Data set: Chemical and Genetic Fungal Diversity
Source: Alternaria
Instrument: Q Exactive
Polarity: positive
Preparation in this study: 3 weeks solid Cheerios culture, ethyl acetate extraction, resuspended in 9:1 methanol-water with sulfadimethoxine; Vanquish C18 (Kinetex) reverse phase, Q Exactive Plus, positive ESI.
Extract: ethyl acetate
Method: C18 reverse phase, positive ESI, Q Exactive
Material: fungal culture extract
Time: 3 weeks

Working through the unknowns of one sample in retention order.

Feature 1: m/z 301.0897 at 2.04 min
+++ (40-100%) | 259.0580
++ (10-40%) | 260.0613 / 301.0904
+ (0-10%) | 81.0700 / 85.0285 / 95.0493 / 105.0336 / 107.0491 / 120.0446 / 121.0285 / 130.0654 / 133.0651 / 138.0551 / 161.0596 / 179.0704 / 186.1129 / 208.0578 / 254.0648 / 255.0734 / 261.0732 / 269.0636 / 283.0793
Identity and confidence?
Ion formula probably C11H18NaO8+. This ion alone may not settle the call. Much of the strong signal is not assigned to this ion.

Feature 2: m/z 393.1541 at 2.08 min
+++ (40-100%) | 95.0492 [C6H7O+]
++ (10-40%) | 79.0543 [C6H7+] / 105.0700 [C8H9+] / 107.0493 [C7H7O+] / 113.0598 [C6H9O2+] / 119.0493 [C8H7O+] / 123.0442 [C7H7O2+] / 133.0650 [C9H9O+] / 135.0442 [C8H7O2+] / 137.0599 [C8H9O2+] / 149.0235 [C8H5O3+] / 150.0269 / 151.0755 [C9H11O2+] / 161.0599 [C10H9O2+] / 179.0704 [C10H11O3+]
+ (0-10%) | 57.0339 [C3H5O+] / 69.0337 [C4H5O+] / 91.0543 [C7H7+] / 121.0285 [C7H5O2+] / 123.0804 [C8H11O+] / 197.0809 [C10H13O4+ (loss of C10H12O4)] / 198.1126
What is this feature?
Ion formula probably C20H25O8+. Confidence 0.81.
Possible structures (probability): 0.19 Vermiculine, CC(=O)CC1CCC(=O)C=CC(=O)OC(CC(C)=O)CCC(=O)C=CC(=O)O1 as [M+H]+; 0.10 Diplopyrone, CC(O)C1C=CC2OC(=O)C=CC2O1 as [2M+H]+; 0.03 Diplobifuranylone D, CC(O)C1C=CC(C2C=CC(=O)O2)O1 as [2M+H]+; 0.68 something else

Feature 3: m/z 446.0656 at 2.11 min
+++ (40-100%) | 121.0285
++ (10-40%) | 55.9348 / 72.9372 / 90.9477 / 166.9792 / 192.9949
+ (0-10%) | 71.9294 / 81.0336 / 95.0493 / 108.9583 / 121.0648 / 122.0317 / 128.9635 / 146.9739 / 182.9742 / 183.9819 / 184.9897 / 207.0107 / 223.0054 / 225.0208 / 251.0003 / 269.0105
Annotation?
Tentative formulas, best first: C19H16N3O8S+ (score 0.60, explains 77%). Assuming C19H16N3O8S+: assigned ions: 251.0003 C11H7O5S+, 223.0054 C10H7O4S+, 207.0107 C10H7O3S+, 192.9949 C9H5O3S+, 184.9897 C7H5O4S+, 146.9739 C4H3O4S+, 128.9635 C4HO3S+, 121.0648 C8H9O+, 121.0285 C7H5O2+, 108.9583 CHO4S+, 95.0493 C6H7O+, 81.0336 C5H5O+. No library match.

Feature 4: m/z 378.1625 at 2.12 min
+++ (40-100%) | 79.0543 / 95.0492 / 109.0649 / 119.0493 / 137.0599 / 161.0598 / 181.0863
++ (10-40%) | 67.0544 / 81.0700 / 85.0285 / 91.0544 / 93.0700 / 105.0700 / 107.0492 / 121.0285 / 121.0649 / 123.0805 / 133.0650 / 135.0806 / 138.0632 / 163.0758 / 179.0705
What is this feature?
Small ions: 135.0806 C9H11O+, 123.0805 C8H11O+, 121.0649 C8H9O+, 109.0649 C7H9O+, 107.0492 C7H7O+, 105.0700 C8H9+, 95.0492 C6H7O+, 93.0700 C7H9+, 91.0544 C7H7+, 85.0285 C4H5O2+, 81.0700 C6H9+, 79.0543 C6H7+, 67.0544 C5H7+. Formula: undetermined. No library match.

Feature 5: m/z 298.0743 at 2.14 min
+++ (40-100%) | 252.0692 [C12H14NO3S+ (loss of CH2O2)] / 298.0747 [C13H16NO5S+ (precursor)]
++ (10-40%) | 173.0548 / 205.0811 / 206.0638 [C11H12NOS+ (loss of C2H4O4)] / 237.1073 / 249.1074
+ (0-10%) | 130.0654 [C9H8N+ (loss of C4H8O5S)] / 164.0530 [C9H10NS+ (loss of C4H6O5)] / 173.0837 / 175.0706 / 184.0970 [C9H14NO3+ (loss of C4H2O2S)] / 206.0821 / 207.0669 / 210.0586 [C10H12NO2S+ (loss of C3H4O3)] / 234.0586 [C12H12NO2S+ (loss of CH2O2 + H2O)] / 235.0917 / 238.0537 / 238.1100 / 253.0721 / 267.1179 / 280.0639
Which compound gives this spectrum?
Ion C13H16NO5S+, likely [M+H]+ of C13H15NO5S; structure open. Confidence 0.88.

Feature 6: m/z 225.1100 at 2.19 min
+++ (40-100%) | 225.1098 [C10H18NaO4+ (precursor)]
+ (0-10%) | 79.0543 [C6H7+ (loss of C4H11NaO4)] / 81.0700 [C6H9+ (loss of C4H9NaO4)] / 93.0701 [C7H9+ (loss of C3H9NaO4)] / 95.0494 [C6H7O+ (loss of C4H11NaO3)] / 95.0856 [C7H11+ (loss of C3H7NaO4)] / 105.0700 [C8H9+ (loss of C2H9NaO4)] / 109.1013 [C8H13+ (loss of C2H5NaO4)] / 119.0857 [C9H11+ (loss of CH7NaO4)] / 121.0285 / 123.0806 [C8H11O+ (loss of C2H7NaO3)] / 137.0963 [C9H13O+ (loss of CH5NaO3)] / 141.0913 [C8H13O2+ (loss of C2H5NaO2)] / 147.0807 [C10H11O+ (loss of H7NaO3)] / 163.0729 [C8H12NaO2+ (loss of C2H6O2)] / 164.1072 / 165.0909 [C10H13O2+ (loss of H5NaO2)] / 182.1180 / 183.1018 [C10H15O3+ (loss of H3NaO)] / 184.0966 / 207.0643 / 208.0066
What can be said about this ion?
Ion C10H18NaO4+, likely [M+Na]+ of C10H18O4; structure open. This ion alone may not settle the call. Confidence 0.86.

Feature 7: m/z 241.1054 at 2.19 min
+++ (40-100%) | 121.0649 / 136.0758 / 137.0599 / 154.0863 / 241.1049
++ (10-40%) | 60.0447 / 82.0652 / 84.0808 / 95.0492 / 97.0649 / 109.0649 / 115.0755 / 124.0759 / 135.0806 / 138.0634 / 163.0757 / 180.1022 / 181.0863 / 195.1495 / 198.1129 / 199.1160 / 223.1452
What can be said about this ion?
Small ions: 136.0758 C8H10NO+, 135.0806 C9H11O+, 124.0759 C7H10NO+, 121.0649 C8H9O+, 115.0755 C6H11O2+, 109.0649 C7H9O+, 97.0649 C6H9O+, 95.0492 C6H7O+, 84.0808 C5H10N+, 82.0652 C5H8N+, 60.0447 C2H6NO+. Formula: undetermined. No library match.

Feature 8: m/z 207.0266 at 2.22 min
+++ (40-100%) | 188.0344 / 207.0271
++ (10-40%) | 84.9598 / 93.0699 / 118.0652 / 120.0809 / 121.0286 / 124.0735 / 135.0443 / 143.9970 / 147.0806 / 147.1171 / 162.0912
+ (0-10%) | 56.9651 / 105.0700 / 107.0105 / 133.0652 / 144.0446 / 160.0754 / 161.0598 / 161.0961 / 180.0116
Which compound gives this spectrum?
Formula: undetermined. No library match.

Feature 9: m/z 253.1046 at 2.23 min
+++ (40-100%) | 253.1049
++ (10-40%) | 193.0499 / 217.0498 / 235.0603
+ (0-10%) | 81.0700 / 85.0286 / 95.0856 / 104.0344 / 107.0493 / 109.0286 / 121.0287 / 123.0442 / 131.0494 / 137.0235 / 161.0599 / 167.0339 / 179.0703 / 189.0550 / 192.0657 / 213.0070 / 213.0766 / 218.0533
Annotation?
Ion formula C11H18NaO5+; adduct and structure open. This ion alone may not settle the call.

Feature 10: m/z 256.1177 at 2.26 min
+++ (40-100%) | 60.0447 [C2H6NO+ (loss of C10H12O4)] / 121.0285 [C7H5O2+ (loss of C5H13NO3)] / 211.1444
++ (10-40%) | 56.9651 / 74.0602 [C3H8NO+ (loss of C9H10O4)] / 79.0544 [C6H7+ (loss of C6H11NO5)] / 83.0856 [C6H11+ (loss of C6H7NO5)] / 86.0965 [C5H12N+ (loss of C7H6O5)] / 95.0492 [C6H7O+ (loss of C6H11NO4)] / 95.0856 [C7H11+ (loss of C5H7NO5)] / 98.0602 [C5H8NO+ (loss of C7H10O4)] / 123.0442 [C7H7O2+ (loss of C5H11NO3)] / 137.0598 [C8H9O2+ (loss of C4H9NO3)] / 151.0738 / 163.0729 / 165.0886 / 167.1432 / 179.0706 [C10H11O3+ (loss of C2H7NO2)] / 195.0986 / 238.1079 [C12H16NO4+ (loss of H2O)] / 239.1403 / 256.1192 [C12H18NO5+ (precursor)]
Best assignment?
Ion formula probably C12H18NO5+. Confidence 0.59.

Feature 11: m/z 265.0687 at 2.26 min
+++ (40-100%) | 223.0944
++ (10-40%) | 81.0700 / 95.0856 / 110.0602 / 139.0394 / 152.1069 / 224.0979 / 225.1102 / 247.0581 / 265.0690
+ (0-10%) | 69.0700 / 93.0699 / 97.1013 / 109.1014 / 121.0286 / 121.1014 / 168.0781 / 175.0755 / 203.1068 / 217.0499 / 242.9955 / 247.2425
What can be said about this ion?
Ion formula probably C11H14NaO6+. This scan alone may not settle the call.

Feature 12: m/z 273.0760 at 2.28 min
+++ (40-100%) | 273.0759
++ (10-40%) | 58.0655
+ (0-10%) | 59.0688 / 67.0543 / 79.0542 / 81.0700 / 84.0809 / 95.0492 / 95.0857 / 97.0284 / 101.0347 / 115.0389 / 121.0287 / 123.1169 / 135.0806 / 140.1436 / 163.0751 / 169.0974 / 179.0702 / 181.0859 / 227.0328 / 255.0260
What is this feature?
Ion formula probably C15H13O5+. This scan alone may not settle the call.

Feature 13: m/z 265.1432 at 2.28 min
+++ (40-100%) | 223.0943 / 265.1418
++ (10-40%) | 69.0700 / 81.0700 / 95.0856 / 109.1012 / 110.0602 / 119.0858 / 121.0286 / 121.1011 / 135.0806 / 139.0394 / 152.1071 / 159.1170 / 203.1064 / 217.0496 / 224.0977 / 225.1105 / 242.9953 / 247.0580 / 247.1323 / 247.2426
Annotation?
Mass differences fit H2O to 247.1323, C6H10O4 to 119.0858. Small ions: 159.1170 C12H15+, 139.0394 C7H7O3+, 135.0806 C9H11O+, 121.1011 C9H13+, 119.0858 C9H11+, 109.1012 C8H13+, 95.0856 C7H11+, 81.0700 C6H9+, 69.0700 C5H9+. Formula: undetermined. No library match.

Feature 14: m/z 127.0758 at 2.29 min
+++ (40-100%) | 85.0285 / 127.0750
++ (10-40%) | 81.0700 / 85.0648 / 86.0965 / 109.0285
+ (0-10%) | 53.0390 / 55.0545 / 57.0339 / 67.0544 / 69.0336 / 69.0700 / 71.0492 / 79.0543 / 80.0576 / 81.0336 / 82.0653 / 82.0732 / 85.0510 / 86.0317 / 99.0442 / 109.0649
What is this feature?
Mass differences fit H2O to 109.0649, C2H2O to 85.0648, C3H6 to 85.0285, CH2O2 to 81.0700. Small ions: 109.0649 C7H9O+, 85.0648 C5H9O+, 85.0285 C4H5O2+, 82.0653 C5H8N+, 81.0700 C6H9+, 81.0336 C5H5O+, 71.0492 C4H7O+, 69.0700 C5H9+. Formula: undetermined. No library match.

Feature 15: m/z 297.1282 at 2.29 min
+++ (40-100%) | 173.0547 / 205.0810 [C6H10N6NaO+ (loss of C3H8O3)] / 237.1072 [C7H14N6NaO2+ (loss of C2H4O2)] / 252.0690
++ (10-40%) | 206.0638 / 235.0915 [C7H12N6NaO2+ (loss of C2H6O2)] / 249.1072 [C8H14N6NaO2+ (loss of CH4O2)] / 267.1178 [C8H16N6NaO3+ (loss of CH2O)] / 297.1322
+ (0-10%) | 71.0856 / 81.0700 / 95.0856 / 175.0704 / 206.0822 / 219.0629 / 232.0968 / 234.0586 / 238.1096 / 250.1079 / 256.2633 / 279.0837 / 279.2319
Best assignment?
Ion formula probably C9H18N6NaO4+. This scan alone may not settle the call. Confidence 0.71.
Possible structures for C9H18N6O4 [M+Na]+ (probability): 0.08 COCN(CO)c1nc(N)nc(N(CO)COC)n1 (in silico); 0.05 COCN(COC)c1nc(N)nc(N(CO)CO)n1; 0.04 COCNc1nc(NCOC)nc(N(CO)CO)n1; 0.83 something else
